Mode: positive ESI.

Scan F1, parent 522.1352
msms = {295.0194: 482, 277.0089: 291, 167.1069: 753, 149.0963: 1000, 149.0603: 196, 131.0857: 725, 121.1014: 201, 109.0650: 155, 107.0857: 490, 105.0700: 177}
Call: Fragments with one fitting formula: 149.0963 C10H13O+, 131.0857 C10H11+, 121.1014 C9H13+, 109.0650 C7H9O+, 107.0857 C8H11+, 105.0700 C8H9+. Ranked ion formulas (unconfirmed): C18H30NNaO13P+ 0.21. RT 10.5 min.

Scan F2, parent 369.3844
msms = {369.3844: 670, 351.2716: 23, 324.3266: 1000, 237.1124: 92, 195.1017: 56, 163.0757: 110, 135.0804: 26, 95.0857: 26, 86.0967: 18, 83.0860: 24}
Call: Likely Stearamidopropyl dimethylamine, CCCCCCCCCCCCCCCCCC(=O)NCCCN(C)C or a close isomer (C23H48N2O, [M+H]+). Likely class: Fatty Acyls. Confidence 0.79. RT 10.5 min.
Peak assignments: 369.3844 = precursor; 324.3266 = C21H42NO+ (loss of C2H7N)
Chance of each structure for C23H48N2O [M+H]+: Stearamidopropyl dimethylamine, CCCCCCCCCCCCCCCCCC(=O)NCCCN(C)C: 0.79; something else: 0.21

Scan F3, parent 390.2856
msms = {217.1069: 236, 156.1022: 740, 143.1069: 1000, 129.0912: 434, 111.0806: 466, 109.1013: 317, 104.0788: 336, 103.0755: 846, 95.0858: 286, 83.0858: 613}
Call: Composition C20H40NO6+; not identified further. This scan alone may not settle the call. Confidence 0.91. RT 10.5 min.
Peak assignments: 217.1069 = C10H17O5+ (loss of C10H23NO); 156.1022 = C8H14NO2+; 143.1069 = C8H15O2+; 129.0912 = C7H13O2+; 111.0806 = C7H11O+; 109.1013 = C8H13+; 103.0755 = C5H11O2+; 95.0858 = C7H11+; 83.0858 = C6H11+

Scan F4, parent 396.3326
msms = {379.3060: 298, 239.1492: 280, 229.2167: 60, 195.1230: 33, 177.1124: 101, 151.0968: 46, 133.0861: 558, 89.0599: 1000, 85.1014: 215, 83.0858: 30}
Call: [M+NH4]+ of C20H42O6; a weak lead is 2-[2-[2-[2-(2-decoxyethoxy)ethoxy]ethoxy]ethoxy]ethanol, CCCCCCCCCCOCCOCCOCCOCCOCCO or something close to it. Likely class: Organooxygen compounds. Confidence 0.51. RT 10.4 min.
Peak assignments: 379.3060 = C20H43O6+ (loss of NH3); 239.1492 = C10H23O6+ (loss of C10H23N); 177.1124 = C8H17O4+; 151.0968 = C6H15O4+; 133.0861 = C6H13O3+; 89.0599 = C4H9O2+; 85.1014 = C6H13+
Chance of each structure for C20H42O6 [M+NH4]+: 2-[2-[2-[2-(2-decoxyethoxy)ethoxy]ethoxy]ethoxy]ethanol, CCCCCCCCCCOCCOCCOCCOCCOCCO: 0.51; CCCCC(C)CCCCOCCOCCOCCOCCOCCO: 0.06; CCCCCCC(C)CCOCCOCCOCCOCCOCCO: 0.05; CC(C)CCCCCCCOCCOCCOCCOCCOCCO: 0.04; CCCCCC(C)CCCOCCOCCOCCOCCOCCO: 0.04; something else: 0.30

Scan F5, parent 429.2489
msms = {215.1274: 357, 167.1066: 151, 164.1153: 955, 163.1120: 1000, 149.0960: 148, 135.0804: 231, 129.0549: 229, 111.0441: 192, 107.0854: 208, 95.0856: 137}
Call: C22H37O8+; most likely C22H36O8 as [M+H]+. No structure assigned. This scan alone may not settle the call. Confidence 0.75. RT 10.4 min.
Peak assignments: 215.1274 = C11H19O4+; 167.1066 = C10H15O2+; 163.1120 = C11H15O+; 149.0960 = C10H13O+; 135.0804 = C9H11O+; 129.0549 = C6H9O3+; 111.0441 = C6H7O2+; 107.0854 = C8H11+; 95.0856 = C7H11+
Chance of each structure: CC1(C)COC(=O)CCCCC(=O)OCC(C)(C)COC(=O)CCCCC(=O)OC1 as [M+H]+: 0.37; 1,7-dioxacyclotridecane-8,13-dione, O=C1CCCCC(=O)OCCCCCO1 as [2M+H]+: 0.05; something else: 0.58

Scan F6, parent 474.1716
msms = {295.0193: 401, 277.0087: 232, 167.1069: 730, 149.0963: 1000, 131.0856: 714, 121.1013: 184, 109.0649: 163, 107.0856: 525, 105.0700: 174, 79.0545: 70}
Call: Fragments with one fitting formula: 149.0963 C10H13O+, 131.0856 C10H11+, 121.1013 C9H13+, 109.0649 C7H9O+, 107.0856 C8H11+, 105.0700 C8H9+, 79.0545 C6H7+. RT 10.5 min.

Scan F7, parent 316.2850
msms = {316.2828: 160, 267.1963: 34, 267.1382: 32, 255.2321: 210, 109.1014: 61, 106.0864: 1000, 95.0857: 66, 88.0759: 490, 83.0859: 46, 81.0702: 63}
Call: [M+H]+ of C18H37NO3; a weak lead is N,N-bis(2-hydroxyethyl)tetradecanamide, CCCCCCCCCCCCCC(=O)N(CCO)CCO or something close to it. Likely class: Fatty Acyls. Confidence 0.52. RT 10.5 min.
Peak assignments: 316.2828 = precursor; 255.2321 = C16H31O2+ (loss of C2H7NO); 109.1014 = C8H13+; 106.0864 = C4H12NO2+; 95.0857 = C7H11+; 88.0759 = C4H10NO+; 83.0859 = C6H11+; 81.0702 = C6H9+
Chance of each structure for C18H37NO3 [M+H]+: N,N-bis(2-hydroxyethyl)tetradecanamide, CCCCCCCCCCCCCC(=O)N(CCO)CCO: 0.52; something else: 0.48

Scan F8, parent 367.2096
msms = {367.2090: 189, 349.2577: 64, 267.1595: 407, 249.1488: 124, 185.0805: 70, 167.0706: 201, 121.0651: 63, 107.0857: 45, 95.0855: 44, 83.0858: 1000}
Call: C18H32NaO6+; most likely C18H32O6 as [M+Na]+. No structure assigned. Another ion of the same compound would help confirm this. Confidence 0.89. RT 10.5 min.
Peak assignments: 367.2090 = precursor; 267.1595 = C15H23O4+ (loss of C3H9NaO2); 249.1488 = C15H21O3+ (loss of C3H11NaO3); 185.0805 = C9H13O4+ (loss of C9H19NaO2); 167.0706 = C9H11O3+; 121.0651 = C8H9O+; 107.0857 = C8H11+; 95.0855 = C7H11+; 83.0858 = C6H11+

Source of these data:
Source given for the study: environmental samples
Acquired on: Q Exactive
This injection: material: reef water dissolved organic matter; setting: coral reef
Title: Moorea2021 Diel PearlJam Recharge
Repository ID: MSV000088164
